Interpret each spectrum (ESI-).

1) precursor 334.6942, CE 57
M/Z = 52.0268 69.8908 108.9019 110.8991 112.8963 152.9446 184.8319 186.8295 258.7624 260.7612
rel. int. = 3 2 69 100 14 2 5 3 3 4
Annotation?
Likely inorganic or metal-containing ion. Confidence 0.80. Eluted at 6.9 min.

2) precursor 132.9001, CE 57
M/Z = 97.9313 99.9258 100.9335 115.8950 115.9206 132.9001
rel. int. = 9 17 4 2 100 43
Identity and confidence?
Likely inorganic or metal-containing ion. Confidence 0.80. The spectrum may be mixed. Eluted at 6.8 min.

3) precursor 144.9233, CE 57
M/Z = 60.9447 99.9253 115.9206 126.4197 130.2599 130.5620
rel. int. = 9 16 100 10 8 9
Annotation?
Likely inorganic or metal-containing ion. Confidence 0.80. Eluted at 6.8 min.

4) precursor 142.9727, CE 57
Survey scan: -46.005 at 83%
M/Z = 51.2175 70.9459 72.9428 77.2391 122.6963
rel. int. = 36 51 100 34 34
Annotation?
Likely inorganic or metal-containing ion. Confidence 0.80. Eluted at 6.8 min.

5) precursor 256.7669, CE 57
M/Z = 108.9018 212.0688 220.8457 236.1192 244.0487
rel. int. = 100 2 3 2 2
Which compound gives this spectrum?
Likely inorganic or metal-containing ion. Confidence 0.65. Eluted at 6.8 min.

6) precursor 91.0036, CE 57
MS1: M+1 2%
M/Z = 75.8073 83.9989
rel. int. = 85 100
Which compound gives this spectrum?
Tentative composition C2H3O4-. A better scan would help confirm this. Some main peaks are unassigned, so the spectrum may be mixed. Eluted at 6.9 min.

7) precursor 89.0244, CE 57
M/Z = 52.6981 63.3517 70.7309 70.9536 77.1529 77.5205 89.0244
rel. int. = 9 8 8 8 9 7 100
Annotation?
Ion formula C3H5O3-; adduct and structure open. A better scan would help confirm this. Eluted at 6.9 min.

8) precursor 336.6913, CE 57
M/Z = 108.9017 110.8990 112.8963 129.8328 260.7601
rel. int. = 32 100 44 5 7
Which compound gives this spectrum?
Likely inorganic or metal-containing ion. Confidence 0.80. Eluted at 6.9 min.

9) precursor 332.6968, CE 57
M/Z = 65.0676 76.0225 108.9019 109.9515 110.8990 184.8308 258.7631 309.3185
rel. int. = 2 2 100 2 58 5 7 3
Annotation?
Likely inorganic or metal-containing ion. Confidence 0.80. Eluted at 6.9 min.

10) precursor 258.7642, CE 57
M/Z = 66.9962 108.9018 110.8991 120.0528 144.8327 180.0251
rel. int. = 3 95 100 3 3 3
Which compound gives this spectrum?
Likely inorganic or metal-containing ion. A better scan would help confirm this. Confidence 0.78. Eluted at 6.8 min.

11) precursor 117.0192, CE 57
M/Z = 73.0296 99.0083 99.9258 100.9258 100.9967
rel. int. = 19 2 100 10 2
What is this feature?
Likely formula C4H6O4 ([M-H]-, ion C4H5O4-). The spectrum may be mixed. Eluted at 6.8 min.

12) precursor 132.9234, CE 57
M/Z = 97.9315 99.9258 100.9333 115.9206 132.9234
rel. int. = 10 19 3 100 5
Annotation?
Likely inorganic or metal-containing ion. Confidence 0.80. Eluted at 6.8 min.

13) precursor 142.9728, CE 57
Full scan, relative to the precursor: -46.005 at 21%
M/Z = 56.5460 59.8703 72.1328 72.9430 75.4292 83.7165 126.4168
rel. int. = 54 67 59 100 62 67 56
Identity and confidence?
Likely inorganic or metal-containing ion. A better scan would help confirm this. Confidence 0.78. Eluted at 6.9 min.

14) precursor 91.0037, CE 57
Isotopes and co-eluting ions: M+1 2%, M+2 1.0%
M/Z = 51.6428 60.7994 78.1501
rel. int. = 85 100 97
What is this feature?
Tentative composition C2H3O4-. A better scan would help confirm this. Some main peaks are unassigned, so the spectrum may be mixed. Eluted at 6.8 min.

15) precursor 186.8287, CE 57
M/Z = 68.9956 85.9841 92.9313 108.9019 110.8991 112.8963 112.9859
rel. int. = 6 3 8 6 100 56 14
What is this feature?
Likely inorganic or metal-containing ion. Confidence 0.80. Eluted at 6.9 min.

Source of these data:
Source: Homo sapiens
Instrument: Thermo Q Exactive HF hybrid Orbitrap
Run details: material: A549 cells; strain: A549; treatment: mock infection (DMEM only); time: 4 days; genotype: Human
Title: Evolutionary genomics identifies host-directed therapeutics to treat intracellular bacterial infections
